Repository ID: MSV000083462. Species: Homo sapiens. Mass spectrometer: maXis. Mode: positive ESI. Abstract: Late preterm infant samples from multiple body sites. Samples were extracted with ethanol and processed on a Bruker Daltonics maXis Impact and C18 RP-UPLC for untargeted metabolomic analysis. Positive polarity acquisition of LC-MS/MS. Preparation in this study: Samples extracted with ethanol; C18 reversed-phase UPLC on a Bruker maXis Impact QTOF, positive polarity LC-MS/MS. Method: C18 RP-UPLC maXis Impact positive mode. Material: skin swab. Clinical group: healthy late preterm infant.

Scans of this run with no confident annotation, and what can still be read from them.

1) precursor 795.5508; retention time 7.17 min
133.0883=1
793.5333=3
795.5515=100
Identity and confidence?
Ion formula probably C39H80NaO14+. This ion alone may not settle the call.

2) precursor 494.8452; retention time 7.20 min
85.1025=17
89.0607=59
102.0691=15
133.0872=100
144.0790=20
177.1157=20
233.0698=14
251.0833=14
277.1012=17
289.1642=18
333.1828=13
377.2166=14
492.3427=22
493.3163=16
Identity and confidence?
Small ions: 89.0607 C4H9O2+, 85.1025 C6H13+. Commonly read as 89.0607 (polyethylene glycol unit), though other structures fit.

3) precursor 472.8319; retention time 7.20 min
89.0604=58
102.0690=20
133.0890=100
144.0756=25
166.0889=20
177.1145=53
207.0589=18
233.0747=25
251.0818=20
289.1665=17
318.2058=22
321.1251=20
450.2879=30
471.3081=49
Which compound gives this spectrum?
Small ions: 89.0604 C4H9O2+. Commonly read as 89.0604 (polyethylene glycol unit), though other structures fit.

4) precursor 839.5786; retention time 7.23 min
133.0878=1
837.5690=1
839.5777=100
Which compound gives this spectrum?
Ion formula probably C41H84NaO15+. A better scan would help confirm this.

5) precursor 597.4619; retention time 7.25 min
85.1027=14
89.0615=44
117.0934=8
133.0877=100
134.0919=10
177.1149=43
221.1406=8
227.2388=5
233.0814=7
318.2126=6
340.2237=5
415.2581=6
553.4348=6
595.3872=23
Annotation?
C31H65O10+; most likely C31H64O10 as [M+H]+. No structure assigned. A better scan would help confirm this. Confidence 0.70.
Peak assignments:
  85.1027 C6H13+
  89.0615 C4H9O2+
  133.0877 C6H13O3+
  221.1406 C10H21O5+
  227.2388 C15H31O+
  415.2581 C18H39O10+
  553.4348 C29H61O9+ loss of C2H4O
Ranked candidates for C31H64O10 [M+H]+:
  CCCCCCCCCCCCCOCCOCCOCCOCCOCCOCCOCCOCCOCCO, p=0.16
  CC(C)CCCCCCCCCCOCCOCCOCCOCCOCCOCCOCCOCCOCCO, p=0.03
  something else, p=0.81

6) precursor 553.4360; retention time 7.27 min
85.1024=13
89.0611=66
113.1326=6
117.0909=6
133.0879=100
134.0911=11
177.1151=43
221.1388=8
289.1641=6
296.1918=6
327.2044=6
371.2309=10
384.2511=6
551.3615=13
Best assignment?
C29H61O9+; most likely C29H60O9 as [M+H]+. No structure assigned. A better scan would help confirm this. Confidence 0.87.
Peak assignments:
  85.1024 C6H13+
  89.0611 C4H9O2+
  113.1326 C8H17+
  117.0909 C6H13O2+
  133.0879 C6H13O3+
  221.1388 C10H21O5+
  289.1641 C14H25O6+
  327.2044 C14H31O8+
  371.2309 C16H35O9+
Ranked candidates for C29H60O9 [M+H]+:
  CCCCCCCCCCCCCOCCOCCOCCOCCOCCOCCOCCOCCO, p=0.19
  something else, p=0.81

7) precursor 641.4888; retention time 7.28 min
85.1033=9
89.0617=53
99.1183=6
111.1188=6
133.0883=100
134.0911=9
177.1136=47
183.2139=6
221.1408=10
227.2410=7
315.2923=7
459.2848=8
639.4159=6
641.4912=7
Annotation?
C33H69O11+; most likely C33H68O11 as [M+H]+. No structure assigned. Likely class: Organooxygen compounds. A better scan would help confirm this. Confidence 0.87.
Peak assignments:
  89.0617 C4H9O2+
  99.1183 C7H15+
  111.1188 C8H15+
  177.1136 C8H17O4+
  221.1408 C10H21O5+
  315.2923 C19H39O3+
  459.2848 C20H43O11+
  641.4912 C33H69O11+ precursor
Ranked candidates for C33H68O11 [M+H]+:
  C13-Alcohol-10-ethoxylate, CCCCCCCCCCCCCOCCOCCOCCOCCOCCOCCOCCOCCOCCOCCO, p=0.27
  something else, p=0.73

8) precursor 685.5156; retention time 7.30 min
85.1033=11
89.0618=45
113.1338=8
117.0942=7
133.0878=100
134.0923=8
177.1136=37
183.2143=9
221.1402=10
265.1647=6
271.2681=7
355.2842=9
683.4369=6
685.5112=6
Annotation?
[M+H]+ of C35H72O12; a weak lead is CCCCCCCCCCCCCOCCOCCOCCOCCOCCOCCOCCOCCOCCOCCOCCO or something close to it. Confidence 0.50.
Peak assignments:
  89.0618 C4H9O2+
  113.1338 C8H17+
  133.0878 C6H13O3+
  177.1136 C8H17O4+
  221.1402 C10H21O5+
  265.1647 C12H25O6+
  355.2842 C21H39O4+
  685.5112 C35H73O12+ precursor
Ranked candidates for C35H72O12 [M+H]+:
  CCCCCCCCCCCCCOCCOCCOCCOCCOCCOCCOCCOCCOCCOCCOCCO, p=0.42
  CC(C)CCCCCCCCCCOCCOCCOCCOCCOCCOCCOCCOCCOCCOCCOCCO, p=0.05
  something else, p=0.53

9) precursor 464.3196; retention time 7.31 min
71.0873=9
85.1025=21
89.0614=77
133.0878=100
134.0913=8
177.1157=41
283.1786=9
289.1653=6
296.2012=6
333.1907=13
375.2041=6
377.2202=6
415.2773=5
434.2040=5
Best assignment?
Small ions: 89.0614 C4H9O2+, 85.1025 C6H13+, 71.0873 C5H11+. Commonly read as 89.0614 (polyethylene glycol unit), though other structures fit.

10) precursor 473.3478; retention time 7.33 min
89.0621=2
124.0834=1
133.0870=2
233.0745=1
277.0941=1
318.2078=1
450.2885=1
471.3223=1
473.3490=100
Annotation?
Ion formula probably C26H49O7+. A better scan would help confirm this.

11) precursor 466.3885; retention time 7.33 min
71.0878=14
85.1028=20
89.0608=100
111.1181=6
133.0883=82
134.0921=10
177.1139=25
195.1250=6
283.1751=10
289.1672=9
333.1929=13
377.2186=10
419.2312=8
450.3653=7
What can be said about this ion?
Small ions: 111.1181 C8H15+, 89.0608 C4H9O2+, 85.1028 C6H13+. Commonly read as 89.0608 (polyethylene glycol unit), though other structures fit.

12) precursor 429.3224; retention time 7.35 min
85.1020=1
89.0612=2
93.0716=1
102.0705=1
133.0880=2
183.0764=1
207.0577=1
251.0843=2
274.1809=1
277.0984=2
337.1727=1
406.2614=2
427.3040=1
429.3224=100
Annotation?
Small ions: 93.0716 C7H9+, 89.0612 C4H9O2+, 85.1020 C6H13+. Commonly read as 89.0612 (polyethylene glycol unit), though other structures fit.

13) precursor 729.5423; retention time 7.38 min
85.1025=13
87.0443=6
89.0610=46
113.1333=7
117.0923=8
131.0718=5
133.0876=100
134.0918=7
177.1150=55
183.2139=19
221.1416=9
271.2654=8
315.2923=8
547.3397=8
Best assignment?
Ion formula probably C37H77O13+. This ion alone may not settle the call. Confidence 0.83.
Peak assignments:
  85.1025 C6H13+
  87.0443 C4H7O2+
  89.0610 C4H9O2+
  113.1333 C8H17+
  117.0923 C6H13O2+
  131.0718 C6H11O3+
  133.0876 C6H13O3+
  271.2654 C17H35O2+
  315.2923 C19H39O3+
  547.3397 C24H51O13+

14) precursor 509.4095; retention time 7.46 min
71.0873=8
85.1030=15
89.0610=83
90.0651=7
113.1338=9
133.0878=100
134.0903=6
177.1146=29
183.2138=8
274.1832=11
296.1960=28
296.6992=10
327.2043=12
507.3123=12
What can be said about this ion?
C27H57O8+; most likely C27H56O8 as [M+H]+. No structure assigned. A better scan would help confirm this. Confidence 0.86.
Peak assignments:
  71.0873 C5H11+
  85.1030 C6H13+
  113.1338 C8H17+
  327.2043 C14H31O8+
Ranked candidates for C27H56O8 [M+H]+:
  CCCCCCCCCCCCCOCCOCCOCCOCCOCCOCCOCCO, p=0.10
  CC(C)CCCCCCCCCCOCCOCCOCCOCCOCCOCCOCCO, p=0.08
  something else, p=0.82

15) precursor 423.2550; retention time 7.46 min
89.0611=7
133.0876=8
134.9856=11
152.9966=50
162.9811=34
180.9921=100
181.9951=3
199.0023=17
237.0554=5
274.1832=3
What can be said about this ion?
[M+H]+ of C20H39O7P; best candidate, uncertain: dibutyl 2-dibutoxyphosphorylbutanedioate, CCCCOC(=O)CC(C(=O)OCCCC)P(=O)(OCCCC)OCCCC. A better scan would help confirm this. Confidence 0.54.
Peak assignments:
  89.0611 C4H9O2+
  133.0876 C6H13O3+
  134.9856 C3H4O4P+
  152.9966 C3H6O5P+
  162.9811 C4H4O5P+
  180.9921 C4H6O6P+
  237.0554 C8H14O6P+
Ranked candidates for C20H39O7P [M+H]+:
  dibutyl 2-dibutoxyphosphorylbutanedioate, CCCCOC(=O)CC(C(=O)OCCCC)P(=O)(OCCCC)OCCCC, p=0.54
  something else, p=0.46

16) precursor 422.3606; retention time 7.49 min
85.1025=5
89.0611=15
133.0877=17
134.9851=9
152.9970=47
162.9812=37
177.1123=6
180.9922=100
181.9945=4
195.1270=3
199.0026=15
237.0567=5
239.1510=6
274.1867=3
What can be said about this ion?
Small ions: 89.0611 C4H9O2+, 85.1025 C6H13+.

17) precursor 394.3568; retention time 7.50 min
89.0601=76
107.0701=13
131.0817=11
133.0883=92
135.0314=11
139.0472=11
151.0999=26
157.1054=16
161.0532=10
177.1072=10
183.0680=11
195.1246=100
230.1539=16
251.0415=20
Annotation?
[M+NH4]+ of C21H44O5; a weak lead is 2-[2-[2-(2-tridecoxyethoxy)ethoxy]ethoxy]ethanol, CCCCCCCCCCCCCOCCOCCOCCOCCO or something close to it.

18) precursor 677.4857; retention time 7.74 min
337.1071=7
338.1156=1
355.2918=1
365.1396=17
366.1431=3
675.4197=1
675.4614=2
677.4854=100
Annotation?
Ion formula probably C34H70NaO11+. This ion alone may not settle the call.

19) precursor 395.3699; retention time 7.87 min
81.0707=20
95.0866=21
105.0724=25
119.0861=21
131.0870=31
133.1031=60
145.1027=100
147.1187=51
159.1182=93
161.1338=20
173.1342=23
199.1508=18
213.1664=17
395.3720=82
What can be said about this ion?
C29H47+; most likely C29H50O2 as [M+H-2H2O]+. No structure assigned. Likely class: Steroids and steroid derivatives. Confidence 0.90.
Peak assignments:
  81.0707 C6H9+
  95.0866 C7H11+
  119.0861 C9H11+
  131.0870 C10H11+
  133.1031 C10H13+
  145.1027 C11H13+
  147.1187 C11H15+
  159.1182 C12H15+
  161.1338 C12H17+
  173.1342 C13H17+
  199.1508 C15H19+
  213.1664 C16H21+
  395.3720 C29H47+ precursor

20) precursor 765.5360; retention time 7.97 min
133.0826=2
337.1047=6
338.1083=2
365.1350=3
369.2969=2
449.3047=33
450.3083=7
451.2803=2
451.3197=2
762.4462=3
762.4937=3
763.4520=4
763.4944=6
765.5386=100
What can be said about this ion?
Ion formula probably C42H79NaO8P+. This ion alone may not settle the call. Confidence 0.71.
Peak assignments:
  451.3197 C23H48O6P+
  765.5386 C42H79NaO8P+ precursor

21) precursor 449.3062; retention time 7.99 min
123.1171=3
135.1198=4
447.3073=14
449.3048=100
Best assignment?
Ion formula probably C28H42NaO3+. This ion alone may not settle the call.

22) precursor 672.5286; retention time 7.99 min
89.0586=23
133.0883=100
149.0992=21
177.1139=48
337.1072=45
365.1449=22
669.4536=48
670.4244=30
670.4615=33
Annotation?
Ion formula probably C34H74NO11+. A better scan would help confirm this.

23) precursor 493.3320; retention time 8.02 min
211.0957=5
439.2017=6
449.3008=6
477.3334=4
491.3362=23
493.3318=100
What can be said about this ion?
Ion formula probably C30H46NaO4+. This ion alone may not settle the call.

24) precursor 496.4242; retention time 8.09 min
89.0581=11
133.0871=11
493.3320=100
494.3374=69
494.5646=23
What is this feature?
Ion formula probably C26H58NO7+. A better scan would help confirm this. Much of the strong signal is not assigned to this ion.

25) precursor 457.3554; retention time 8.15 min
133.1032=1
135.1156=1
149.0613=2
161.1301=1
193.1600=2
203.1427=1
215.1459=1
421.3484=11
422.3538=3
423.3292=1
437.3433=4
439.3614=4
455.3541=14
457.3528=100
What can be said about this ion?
Ion formula probably C30H47O3+. The selected precursor is its M+2 isotope peak. Confidence 0.60.

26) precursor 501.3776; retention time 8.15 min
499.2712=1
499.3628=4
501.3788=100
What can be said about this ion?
Ion formula probably C26H54NaO7+. This ion alone may not settle the call.

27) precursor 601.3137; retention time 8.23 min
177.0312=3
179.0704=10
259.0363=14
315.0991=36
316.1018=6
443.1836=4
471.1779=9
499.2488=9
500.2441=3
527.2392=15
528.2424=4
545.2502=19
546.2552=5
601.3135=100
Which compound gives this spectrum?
C28H51NaO10P+; most likely C28H51O10P as [M+Na]+. No structure assigned. A better scan would help confirm this. Confidence 0.79.
Peak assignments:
  179.0704 C10H11O3+
  443.1836 C19H33NaO8P+
  471.1779 C20H33NaO9P+
  527.2392 C24H41NaO9P+ loss of C4H10O
  545.2502 C24H43NaO10P+ loss of C4H8
  601.3135 C28H51NaO10P+ precursor

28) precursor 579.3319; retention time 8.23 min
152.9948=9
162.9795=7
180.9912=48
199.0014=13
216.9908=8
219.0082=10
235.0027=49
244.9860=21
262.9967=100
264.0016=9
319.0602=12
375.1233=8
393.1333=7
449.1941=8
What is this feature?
C28H52O10P+; most likely C28H51O10P as [M+H]+. No structure assigned. A better scan would help confirm this. Confidence 0.79.
Peak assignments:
  152.9948 C3H6O5P+
  162.9795 C4H4O5P+
  180.9912 C4H6O6P+
  216.9908 C7H6O6P+
  244.9860 C8H6O7P+
  393.1333 C16H26O9P+
  449.1941 C20H34O9P+
Ranked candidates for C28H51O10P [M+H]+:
  CCCCOC(=O)CC(C(=O)OCCCC)P(=O)(OCCCC)C(CC(=O)OCCCC)C(=O)OCCCC (in silico), p=0.13
  something else, p=0.87

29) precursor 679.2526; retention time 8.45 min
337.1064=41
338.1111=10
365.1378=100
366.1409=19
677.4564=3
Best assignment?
Candidate ion formulas, none certain: C40H39O10+, score 0.14.
